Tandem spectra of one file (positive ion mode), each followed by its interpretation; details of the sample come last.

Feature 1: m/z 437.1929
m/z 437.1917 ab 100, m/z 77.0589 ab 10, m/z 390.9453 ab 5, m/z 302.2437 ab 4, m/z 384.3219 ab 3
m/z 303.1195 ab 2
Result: Best ion formula, uncertain: C24H30NaO6+. A better scan would help confirm this. Observed at 7.5 min.

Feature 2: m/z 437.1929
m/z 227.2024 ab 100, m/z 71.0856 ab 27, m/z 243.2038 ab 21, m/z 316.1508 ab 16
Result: Best ion formula, uncertain: C24H30NaO6+. A better scan would help confirm this. Observed at 7.5 min.

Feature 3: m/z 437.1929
m/z 57.0699 ab 100 ann C4H9+, m/z 69.0336 ab 83 ann C4H5O+, m/z 256.1315 ab 54 ann C13H20O5+•, m/z 85.0648 ab 52 ann C5H9O+, m/z 74.0600 ab 51
m/z 85.1004 ab 44 ann C6H13+, m/z 323.1674 ab 40, m/z 303.1245 ab 39, m/z 189.0566 ab 35, m/z 126.0784 ab 35
Result: Tentatively Eplerenone, COC(=O)C1CC2=CC(=O)CCC2(C)C23OC2CC2(C)C(CCC24CCC(=O)O4)C13 (C24H30O6, [M+Na]+). Likely class: Steroids and steroid derivatives. A better scan would help confirm this. Confidence 0.57. Observed at 7.3 min.
Candidates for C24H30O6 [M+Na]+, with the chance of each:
- Eplerenone, COC(=O)C1CC2=CC(=O)CCC2(C)C23OC2CC2(C)C(CCC24CCC(=O)O4)C13 0.57
- not listed 0.43

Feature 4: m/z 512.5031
m/z 512.5036 ab 100 ann precursor, m/z 256.2631 ab 18 ann C16H34NO+, m/z 283.2638 ab 7 ann C18H35O2+, m/z 415.2075 ab 4, m/z 87.0439 ab 4 ann C4H7O2+
m/z 284.2627 ab 3, m/z 228.2312 ab 3 ann C14H30NO+, m/z 88.0758 ab 2 ann C4H10NO+, m/z 255.2318 ab 1 ann C16H31O2+, m/z 281.1419 ab 1
Result: Composition C32H66NO3+; not identified further. A better scan would help confirm this. Confidence 0.91. Observed at 7.3 min.

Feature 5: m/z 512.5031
m/z 512.5011 ab 100 ann precursor, m/z 256.2636 ab 15 ann C16H34NO+, m/z 283.2621 ab 8 ann C18H35O2+, m/z 284.2836 ab 7, m/z 119.0856 ab 6 ann C9H11+
m/z 102.0913 ab 4 ann C5H12NO+, m/z 71.0842 ab 4, m/z 258.2686 ab 4, m/z 270.2729 ab 3, m/z 123.0424 ab 3
Result: Best ion formula, uncertain: C32H66NO3+. Confidence 0.72. Observed at 7.3 min.

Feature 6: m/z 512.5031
m/z 57.0697 ab 100 ann C4H9+, m/z 95.0857 ab 33 ann C7H11+, m/z 71.0853 ab 30 ann C5H11+, m/z 323.2268 ab 16, m/z 55.0539 ab 15 ann C4H7+
m/z 99.0541 ab 10, m/z 256.2603 ab 10, m/z 70.0640 ab 10, m/z 59.0493 ab 10 ann C3H7O+, m/z 342.3466 ab 10
Result: Best ion formula, uncertain: C32H66NO3+. Confidence 0.68. Observed at 7.4 min.

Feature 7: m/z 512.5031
m/z 283.2630 ab 100 ann C18H35O2+, m/z 256.2628 ab 57 ann C16H34NO+, m/z 257.2660 ab 54, m/z 284.2639 ab 47, m/z 102.0909 ab 45 ann C5H12NO+
m/z 274.2699 ab 24, m/z 57.0697 ab 22 ann C4H9+, m/z 73.0279 ab 22 ann C3H5O2+, m/z 88.0762 ab 18 ann C4H10NO+, m/z 164.0902 ab 17
Result: Best ion formula, uncertain: C32H66NO3+. Confidence 0.79. Observed at 7.4 min.

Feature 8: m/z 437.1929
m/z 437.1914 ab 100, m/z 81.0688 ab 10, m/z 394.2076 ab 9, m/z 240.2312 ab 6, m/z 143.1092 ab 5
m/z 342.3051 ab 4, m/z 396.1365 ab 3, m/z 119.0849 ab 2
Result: Best ion formula, uncertain: C24H30NaO6+. A better scan would help confirm this. Observed at 7.5 min.

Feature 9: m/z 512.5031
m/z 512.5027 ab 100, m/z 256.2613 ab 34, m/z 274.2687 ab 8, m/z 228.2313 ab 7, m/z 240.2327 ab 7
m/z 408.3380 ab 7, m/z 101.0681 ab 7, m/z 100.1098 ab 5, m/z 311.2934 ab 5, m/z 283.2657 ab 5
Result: Composition C32H66NO3+; not identified further. A better scan would help confirm this. Observed at 7.4 min.

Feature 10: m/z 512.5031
m/z 57.0695 ab 100 ann C4H9+, m/z 88.0746 ab 72 ann C4H10NO+, m/z 55.0540 ab 46 ann C4H7+, m/z 70.0659 ab 41 ann C4H8N+, m/z 71.0846 ab 30 ann C5H11+
m/z 102.0915 ab 20 ann C5H12NO+, m/z 283.2639 ab 15 ann C18H35O2+, m/z 212.2374 ab 14 ann C14H30N+, m/z 284.2622 ab 13, m/z 274.2711 ab 10
Result: Best ion formula, uncertain: C32H66NO3+. A better scan would help confirm this. Confidence 0.85. Observed at 7.3 min.

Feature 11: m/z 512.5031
m/z 512.5012 ab 100 ann precursor, m/z 283.2565 ab 16, m/z 274.2728 ab 16 ann C16H36NO2+, m/z 70.0657 ab 14 ann C4H8N+, m/z 256.2621 ab 12 ann C16H34NO+
m/z 268.2643 ab 11 ann C17H34NO+, m/z 486.8293 ab 9, m/z 134.0885 ab 9, m/z 166.0955 ab 6, m/z 230.2481 ab 6 ann C14H32NO+
Result: Best ion formula, uncertain: C32H66NO3+. Confidence 0.70. Observed at 7.5 min.
Candidates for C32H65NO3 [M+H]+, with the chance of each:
- 6-[hexyl(4-hydroxybutyl)amino]hexyl 2-hexyldecanoate, CCCCCCCCC(CCCCCC)C(=O)OCCCCCCN(CCCCO)CCCCCC 0.10
- 2-[dodecyl(2-hydroxyethyl)amino]ethyl hexadecanoate, CCCCCCCCCCCCCCCC(=O)OCCN(CCO)CCCCCCCCCCCC 0.04
- not listed 0.86

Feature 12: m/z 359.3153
m/z 57.0695 ab 100 ann C4H9+, m/z 133.0763 ab 41, m/z 95.0844 ab 32, m/z 79.0544 ab 30 ann C6H7+, m/z 77.0396 ab 27
m/z 128.0605 ab 17, m/z 81.0685 ab 11, m/z 325.7871 ab 8, m/z 55.0549 ab 5 ann C4H7+
Result: Best ion formula, uncertain: C21H43O4+. Confidence 0.86. Observed at 7.6 min.

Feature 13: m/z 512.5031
m/z 57.0699 ab 100 ann C4H9+, m/z 70.0655 ab 84 ann C4H8N+, m/z 256.2625 ab 42 ann C16H34NO+, m/z 87.0445 ab 41 ann C4H7O2+, m/z 71.0857 ab 40 ann C5H11+
m/z 80.0579 ab 35, m/z 85.0981 ab 32, m/z 88.0754 ab 30 ann C4H10NO+, m/z 95.0855 ab 28 ann C7H11+, m/z 59.0493 ab 27 ann C3H7O+
Result: Best ion formula, uncertain: C32H66NO3+. Confidence 0.77. Observed at 7.4 min.

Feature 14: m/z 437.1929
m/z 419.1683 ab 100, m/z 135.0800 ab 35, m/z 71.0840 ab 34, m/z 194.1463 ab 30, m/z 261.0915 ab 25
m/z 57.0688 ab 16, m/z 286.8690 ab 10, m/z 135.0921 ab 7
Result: Best ion formula, uncertain: C24H30NaO6+. A better scan would help confirm this. Much of the strong signal is not assigned to this ion. Observed at 7.3 min.

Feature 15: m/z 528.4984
m/z 283.2631 ab 100 ann C18H35O2+, m/z 528.4967 ab 95 ann precursor, m/z 284.2644 ab 34, m/z 285.2722 ab 25, m/z 119.0858 ab 22 ann C9H11+
m/z 256.2621 ab 18 ann C16H34NO+, m/z 111.0649 ab 17, m/z 246.2374 ab 8, m/z 111.0427 ab 8, m/z 311.2979 ab 7
Result: Best ion formula, uncertain: C32H66NO4+. A better scan would help confirm this. Confidence 0.69. Observed at 7.5 min.
Candidates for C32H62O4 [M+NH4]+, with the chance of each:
- 4-tetradecanoyloxybutyl tetradecanoate, CCCCCCCCCCCCCC(=O)OCCCCOC(=O)CCCCCCCCCCCCC 0.07
- 16-hexadecanoyloxyhexadecanoic acid, CCCCCCCCCCCCCCCC(=O)OCCCCCCCCCCCCCCCC(=O)O 0.03
- ethyl 12-dodecanoyloxyoctadecanoate, CCCCCCCCCCCC(=O)OC(CCCCCC)CCCCCCCCCCC(=O)OCC 0.03
- hexadecanoyl hexadecaneperoxoate, CCCCCCCCCCCCCCCC(=O)OOC(=O)CCCCCCCCCCCCCCC 0.03
- not listed 0.84

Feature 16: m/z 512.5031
m/z 57.0694 ab 100 ann C4H9+, m/z 70.0641 ab 32, m/z 67.0544 ab 30 ann C5H7+, m/z 93.0687 ab 27, m/z 136.9888 ab 20
m/z 99.0428 ab 18, m/z 256.2623 ab 17 ann C16H34NO+, m/z 109.1006 ab 17 ann C8H13+, m/z 58.0733 ab 15, m/z 101.0680 ab 14
Result: Best ion formula, uncertain: C32H66NO3+. Confidence 0.72. Observed at 7.5 min.

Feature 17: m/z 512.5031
m/z 57.0701 ab 100 ann C4H9+, m/z 71.0854 ab 39 ann C5H11+, m/z 70.0654 ab 39 ann C4H8N+, m/z 88.0762 ab 23 ann C4H10NO+, m/z 55.0543 ab 19 ann C4H7+
m/z 81.0693 ab 15 ann C6H9+, m/z 247.0948 ab 14, m/z 274.2712 ab 12, m/z 100.1098 ab 12, m/z 69.0687 ab 11
Result: Composition C32H66NO3+; not identified further. A better scan would help confirm this. Confidence 0.92. Observed at 7.3 min.

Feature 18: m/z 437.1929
m/z 437.1932 ab 100 ann precursor, m/z 85.1017 ab 8 ann C6H13+, m/z 103.0378 ab 3, m/z 385.3101 ab 3, m/z 89.0601 ab 3
m/z 304.1231 ab 2, m/z 241.1600 ab 2, m/z 253.1945 ab 1 ann C19H25+, m/z 422.3589 ab 1
Result: Best ion formula, uncertain: C24H30NaO6+. A better scan would help confirm this. Confidence 0.68. Observed at 7.4 min.

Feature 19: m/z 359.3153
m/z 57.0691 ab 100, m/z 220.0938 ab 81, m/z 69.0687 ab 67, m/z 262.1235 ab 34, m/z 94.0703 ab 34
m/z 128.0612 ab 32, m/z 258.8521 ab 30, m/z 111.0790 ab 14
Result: Best ion formula, uncertain: C21H43O4+. Observed at 7.5 min.

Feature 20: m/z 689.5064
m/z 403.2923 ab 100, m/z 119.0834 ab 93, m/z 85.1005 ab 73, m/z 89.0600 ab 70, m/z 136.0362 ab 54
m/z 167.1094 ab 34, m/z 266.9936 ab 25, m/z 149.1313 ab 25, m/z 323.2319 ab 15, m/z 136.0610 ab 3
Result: By mass alone: 89.0600 C4H9O2+, 85.1005 C6H13+. Possible markers: 89.0600 (polyethylene glycol unit). Observed at 7.5 min.

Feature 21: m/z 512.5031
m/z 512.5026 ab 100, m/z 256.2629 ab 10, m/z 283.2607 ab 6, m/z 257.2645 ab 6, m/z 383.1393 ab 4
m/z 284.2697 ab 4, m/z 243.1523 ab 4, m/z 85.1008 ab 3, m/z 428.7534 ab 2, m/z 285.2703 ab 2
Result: Best ion formula, uncertain: C32H66NO3+. Observed at 7.3 min.

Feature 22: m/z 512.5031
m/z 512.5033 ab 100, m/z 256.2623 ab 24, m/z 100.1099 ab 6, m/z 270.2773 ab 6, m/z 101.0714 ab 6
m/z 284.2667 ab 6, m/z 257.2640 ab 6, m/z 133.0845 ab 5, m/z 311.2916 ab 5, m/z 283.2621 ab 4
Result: Best ion formula, uncertain: C32H66NO3+. Observed at 7.4 min.

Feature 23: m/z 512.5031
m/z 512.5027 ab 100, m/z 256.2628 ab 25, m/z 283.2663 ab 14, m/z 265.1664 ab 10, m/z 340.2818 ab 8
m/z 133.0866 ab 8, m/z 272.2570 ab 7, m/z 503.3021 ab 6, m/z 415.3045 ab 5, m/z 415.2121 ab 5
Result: Best ion formula, uncertain: C32H66NO3+. Observed at 7.4 min.

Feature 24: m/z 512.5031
m/z 88.0752 ab 100 ann C4H10NO+, m/z 57.0696 ab 89 ann C4H9+, m/z 70.0647 ab 44 ann C4H8N+, m/z 102.0911 ab 37 ann C5H12NO+, m/z 55.0545 ab 36 ann C4H7+
m/z 283.2618 ab 32 ann C18H35O2+, m/z 256.2633 ab 24 ann C16H34NO+, m/z 71.0854 ab 20 ann C5H11+, m/z 85.0859 ab 18, m/z 284.2619 ab 14
Result: Composition C32H66NO3+; not identified further. A better scan would help confirm this. Confidence 0.92. Observed at 7.3 min.

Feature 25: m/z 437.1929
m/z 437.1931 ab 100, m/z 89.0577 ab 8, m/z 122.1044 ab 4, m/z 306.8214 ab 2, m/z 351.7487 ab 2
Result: Best ion formula, uncertain: C24H30NaO6+. A better scan would help confirm this. Observed at 7.3 min.

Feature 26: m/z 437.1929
m/z 67.0550 ab 100 ann C5H7+, m/z 314.1471 ab 57 ann C17H23NaO4+•, m/z 326.1712 ab 42, m/z 88.0750 ab 35, m/z 79.0518 ab 14
m/z 67.0783 ab 4, m/z 67.0954 ab 2
Result: Best ion formula, uncertain: C24H30NaO6+. A better scan would help confirm this. Confidence 0.70. Observed at 7.3 min.
Candidates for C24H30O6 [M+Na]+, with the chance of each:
- Eplerenone, COC(=O)C1CC2=CC(=O)CCC2(C)C23OC2CC2(C)C(CCC24CCC(=O)O4)C13 0.28
- not listed 0.72

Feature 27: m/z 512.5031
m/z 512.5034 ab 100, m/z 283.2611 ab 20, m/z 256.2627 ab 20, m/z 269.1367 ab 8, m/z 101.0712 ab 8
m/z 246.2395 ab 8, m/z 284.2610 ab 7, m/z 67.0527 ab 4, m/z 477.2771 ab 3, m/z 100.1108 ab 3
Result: Best ion formula, uncertain: C32H66NO3+. A better scan would help confirm this. Observed at 7.4 min.

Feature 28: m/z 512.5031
m/z 57.0696 ab 100 ann C4H9+, m/z 88.0761 ab 71, m/z 70.0653 ab 67, m/z 283.2613 ab 44, m/z 102.0908 ab 25
m/z 55.0551 ab 23 ann C4H7+, m/z 284.2644 ab 21, m/z 69.0702 ab 14 ann C5H9+, m/z 85.1005 ab 14 ann C6H13+, m/z 126.0555 ab 10
Result: Composition C32H66NO3+; not identified further. A better scan would help confirm this. Confidence 0.90. Observed at 7.4 min.

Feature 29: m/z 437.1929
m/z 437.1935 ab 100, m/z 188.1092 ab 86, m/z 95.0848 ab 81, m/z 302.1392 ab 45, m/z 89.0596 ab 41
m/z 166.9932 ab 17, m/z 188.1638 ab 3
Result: Best ion formula, uncertain: C24H30NaO6+. A better scan would help confirm this. Observed at 7.3 min.

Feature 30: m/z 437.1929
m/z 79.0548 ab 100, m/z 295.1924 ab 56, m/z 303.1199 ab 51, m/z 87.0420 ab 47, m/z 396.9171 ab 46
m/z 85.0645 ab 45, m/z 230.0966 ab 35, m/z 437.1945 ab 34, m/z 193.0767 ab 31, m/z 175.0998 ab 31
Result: Best ion formula, uncertain: C24H30NaO6+. A better scan would help confirm this. Observed at 7.4 min.

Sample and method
Sample origin: Tunicata
Mass spectrometer: 6545 Q-TOF LC/MS
Preparation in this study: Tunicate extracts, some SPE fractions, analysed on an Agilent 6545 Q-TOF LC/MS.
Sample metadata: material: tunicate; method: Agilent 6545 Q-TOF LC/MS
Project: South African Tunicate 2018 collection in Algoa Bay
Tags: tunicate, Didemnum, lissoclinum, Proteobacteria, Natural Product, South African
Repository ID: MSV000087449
